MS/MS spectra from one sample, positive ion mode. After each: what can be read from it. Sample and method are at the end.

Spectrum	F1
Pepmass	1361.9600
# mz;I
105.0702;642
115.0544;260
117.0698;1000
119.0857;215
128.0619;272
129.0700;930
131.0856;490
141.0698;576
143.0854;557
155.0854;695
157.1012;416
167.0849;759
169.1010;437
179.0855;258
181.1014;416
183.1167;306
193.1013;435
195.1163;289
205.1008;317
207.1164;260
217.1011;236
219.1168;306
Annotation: Low-mass fragments fit 169.1010 C13H13+, 157.1012 C12H13+, 155.0854 C12H11+, 143.0854 C11H11+, 141.0698 C11H9+, 131.0856 C10H11+, 129.0700 C10H9+, 119.0857 C9H11+, 117.0698 C9H9+, 115.0544 C9H7+, 105.0702 C8H9+. No confident formula. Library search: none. RT = 7.8 min

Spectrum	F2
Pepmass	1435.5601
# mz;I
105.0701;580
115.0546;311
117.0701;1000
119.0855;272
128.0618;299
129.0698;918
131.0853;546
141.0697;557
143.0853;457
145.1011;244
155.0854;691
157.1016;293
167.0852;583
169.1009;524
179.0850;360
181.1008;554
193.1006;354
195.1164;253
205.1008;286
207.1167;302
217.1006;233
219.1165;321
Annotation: Low-mass fragments fit 169.1009 C13H13+, 157.1016 C12H13+, 155.0854 C12H11+, 145.1011 C11H13+, 143.0853 C11H11+, 141.0697 C11H9+, 131.0853 C10H11+, 129.0698 C10H9+, 119.0855 C9H11+, 117.0701 C9H9+, 115.0546 C9H7+, 105.0701 C8H9+. No confident formula. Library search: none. RT = 7.8 min

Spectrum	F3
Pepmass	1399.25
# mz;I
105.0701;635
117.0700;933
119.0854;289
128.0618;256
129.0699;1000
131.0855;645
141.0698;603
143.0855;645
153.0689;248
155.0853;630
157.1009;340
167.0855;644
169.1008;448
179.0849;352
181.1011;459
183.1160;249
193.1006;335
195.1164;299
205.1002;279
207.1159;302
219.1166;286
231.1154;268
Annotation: Low-mass fragments fit 169.1008 C13H13+, 157.1009 C12H13+, 155.0853 C12H11+, 143.0855 C11H11+, 141.0698 C11H9+, 131.0855 C10H11+, 129.0699 C10H9+, 119.0854 C9H11+, 117.0700 C9H9+, 105.0701 C8H9+. No confident formula. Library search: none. RT = 7.8 min

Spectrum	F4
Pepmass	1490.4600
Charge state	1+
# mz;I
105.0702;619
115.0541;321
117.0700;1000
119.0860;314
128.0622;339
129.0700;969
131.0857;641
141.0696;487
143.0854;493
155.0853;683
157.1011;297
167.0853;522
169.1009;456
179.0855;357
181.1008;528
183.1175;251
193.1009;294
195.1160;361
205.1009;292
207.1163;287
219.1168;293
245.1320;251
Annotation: Low-mass fragments fit 169.1009 C13H13+, 157.1011 C12H13+, 155.0853 C12H11+, 143.0854 C11H11+, 141.0696 C11H9+, 131.0857 C10H11+, 129.0700 C10H9+, 119.0860 C9H11+, 117.0700 C9H9+, 115.0541 C9H7+, 105.0702 C8H9+. No confident formula. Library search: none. RT = 7.8 min

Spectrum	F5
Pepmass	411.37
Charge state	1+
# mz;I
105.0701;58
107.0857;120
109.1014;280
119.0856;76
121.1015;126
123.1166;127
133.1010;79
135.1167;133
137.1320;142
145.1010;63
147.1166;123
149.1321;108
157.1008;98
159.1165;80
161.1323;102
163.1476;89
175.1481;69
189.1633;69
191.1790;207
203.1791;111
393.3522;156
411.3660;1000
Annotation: Low-mass fragments fit 163.1476 C12H19+, 161.1323 C12H17+, 159.1165 C12H15+, 157.1008 C12H13+, 149.1321 C11H17+, 147.1166 C11H15+, 145.1010 C11H13+, 137.1320 C10H17+, 135.1167 C10H15+, 133.1010 C10H13+, 123.1166 C9H15+, 121.1015 C9H13+, 119.0856 C9H11+, 109.1014 C8H13+, 107.0857 C8H11+, 105.0701 C8H9+. No confident formula. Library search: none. RT = 7.8 min

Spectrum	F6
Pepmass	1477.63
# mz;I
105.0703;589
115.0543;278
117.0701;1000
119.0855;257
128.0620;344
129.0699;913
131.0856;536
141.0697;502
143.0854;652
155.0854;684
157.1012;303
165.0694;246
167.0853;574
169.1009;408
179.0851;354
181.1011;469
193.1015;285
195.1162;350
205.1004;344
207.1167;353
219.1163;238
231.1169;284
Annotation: Low-mass fragments fit 169.1009 C13H13+, 157.1012 C12H13+, 155.0854 C12H11+, 143.0854 C11H11+, 141.0697 C11H9+, 131.0856 C10H11+, 129.0699 C10H9+, 119.0855 C9H11+, 117.0701 C9H9+, 115.0543 C9H7+, 105.0703 C8H9+. No confident formula. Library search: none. RT = 7.8 min

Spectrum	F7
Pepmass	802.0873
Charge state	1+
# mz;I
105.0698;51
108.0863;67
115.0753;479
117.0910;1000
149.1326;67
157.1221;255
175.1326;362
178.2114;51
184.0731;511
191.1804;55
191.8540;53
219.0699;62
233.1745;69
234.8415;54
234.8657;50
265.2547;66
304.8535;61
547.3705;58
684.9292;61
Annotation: Low-mass fragments fit 157.1221 C9H17O2+, 149.1326 C11H17+, 117.0910 C6H13O2+, 115.0753 C6H11O2+, 105.0698 C8H9+. No confident formula. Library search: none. RT = 7.9 min

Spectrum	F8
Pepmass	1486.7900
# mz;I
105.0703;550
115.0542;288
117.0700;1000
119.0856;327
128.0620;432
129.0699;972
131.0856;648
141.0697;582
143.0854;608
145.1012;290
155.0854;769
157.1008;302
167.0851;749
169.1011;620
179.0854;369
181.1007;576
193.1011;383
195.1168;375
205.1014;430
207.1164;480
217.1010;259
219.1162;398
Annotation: Low-mass fragments fit 169.1011 C13H13+, 157.1008 C12H13+, 155.0854 C12H11+, 145.1012 C11H13+, 143.0854 C11H11+, 141.0697 C11H9+, 131.0856 C10H11+, 129.0699 C10H9+, 119.0856 C9H11+, 117.0700 C9H9+, 115.0542 C9H7+, 105.0703 C8H9+. No confident formula. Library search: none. RT = 7.8 min

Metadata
The study covers: Homo sapiens, Felis catus
Acquired on: qExactive
Preparation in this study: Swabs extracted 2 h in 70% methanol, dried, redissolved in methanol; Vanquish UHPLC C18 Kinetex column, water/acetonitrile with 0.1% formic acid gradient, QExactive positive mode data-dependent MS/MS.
Extract: 70% methanol swab extract
Method: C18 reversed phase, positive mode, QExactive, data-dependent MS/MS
Data set: Fermentation Festival Samples GNPS
Repository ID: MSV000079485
